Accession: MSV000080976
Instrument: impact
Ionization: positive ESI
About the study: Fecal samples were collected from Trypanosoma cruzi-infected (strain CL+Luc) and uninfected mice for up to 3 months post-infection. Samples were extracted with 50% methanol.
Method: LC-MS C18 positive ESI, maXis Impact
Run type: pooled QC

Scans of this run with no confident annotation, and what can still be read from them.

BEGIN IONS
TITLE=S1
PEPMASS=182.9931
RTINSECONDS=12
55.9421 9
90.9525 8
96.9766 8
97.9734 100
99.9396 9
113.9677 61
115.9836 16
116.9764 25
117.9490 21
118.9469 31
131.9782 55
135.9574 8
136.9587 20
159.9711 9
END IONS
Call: Reads as inorganic or metal-containing ion.

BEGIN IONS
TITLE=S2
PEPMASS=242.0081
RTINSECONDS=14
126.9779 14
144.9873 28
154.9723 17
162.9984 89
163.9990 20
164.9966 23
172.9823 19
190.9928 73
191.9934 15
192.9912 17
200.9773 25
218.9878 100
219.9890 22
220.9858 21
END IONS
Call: Reads as inorganic or metal-containing ion.

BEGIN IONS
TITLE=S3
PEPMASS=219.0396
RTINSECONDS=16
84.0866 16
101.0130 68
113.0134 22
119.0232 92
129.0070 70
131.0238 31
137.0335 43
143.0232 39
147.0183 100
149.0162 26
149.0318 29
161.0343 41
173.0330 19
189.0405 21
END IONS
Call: Precursor loses CH2O2 to 173.0330. Ranked ion formulas (unconfirmed): C10H7N2O4+, score 0.67. If right, neutral C10H6N2O4, [M+H]+.

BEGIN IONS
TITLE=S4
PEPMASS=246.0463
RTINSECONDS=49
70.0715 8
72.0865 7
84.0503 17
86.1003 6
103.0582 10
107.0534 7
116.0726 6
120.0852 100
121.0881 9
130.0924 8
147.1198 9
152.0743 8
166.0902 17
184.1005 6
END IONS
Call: Precursor loses SO3 to 166.0902. By mass alone: 116.0726 C5H10NO2+.

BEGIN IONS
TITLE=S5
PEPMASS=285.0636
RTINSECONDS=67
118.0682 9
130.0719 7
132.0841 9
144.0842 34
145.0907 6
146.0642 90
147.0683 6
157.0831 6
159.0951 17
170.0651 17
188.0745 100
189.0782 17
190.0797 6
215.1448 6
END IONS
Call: Ion formula probably C11H14N2O5P+. Much of the strong signal is not assigned to this ion.

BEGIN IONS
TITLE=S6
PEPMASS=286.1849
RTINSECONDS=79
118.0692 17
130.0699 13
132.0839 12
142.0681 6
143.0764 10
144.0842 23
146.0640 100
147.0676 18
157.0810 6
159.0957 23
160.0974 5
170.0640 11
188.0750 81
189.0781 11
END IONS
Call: Ranked ion formulas (unconfirmed): C15H28NO2S+, score 0.75. If right, neutral C15H27NO2S, [M+H]+. If C15H28NO2S+: fragment formulas: 188.0750 C8H14NO2S+, 170.0640 C8H12NOS+, 146.0640 C6H12NOS+, 144.0842 C7H14NS+, 142.0681 C7H12NS+, 132.0839 C6H14NS+, 130.0699 C6H12NS+, 118.0692 C5H12NS+.

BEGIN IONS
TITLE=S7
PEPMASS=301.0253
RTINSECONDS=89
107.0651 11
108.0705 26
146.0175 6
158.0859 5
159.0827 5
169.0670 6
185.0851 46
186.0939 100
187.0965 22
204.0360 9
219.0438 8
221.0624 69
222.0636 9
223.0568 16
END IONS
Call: Ranked ion formulas (unconfirmed): C12H14ClN2OS2+, score 0.14.

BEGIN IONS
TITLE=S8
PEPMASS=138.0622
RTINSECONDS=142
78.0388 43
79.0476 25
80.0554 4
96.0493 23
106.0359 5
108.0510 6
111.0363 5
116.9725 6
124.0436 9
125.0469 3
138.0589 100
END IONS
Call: Precursor loses CH2O to 108.0510, CH4O to 106.0359.
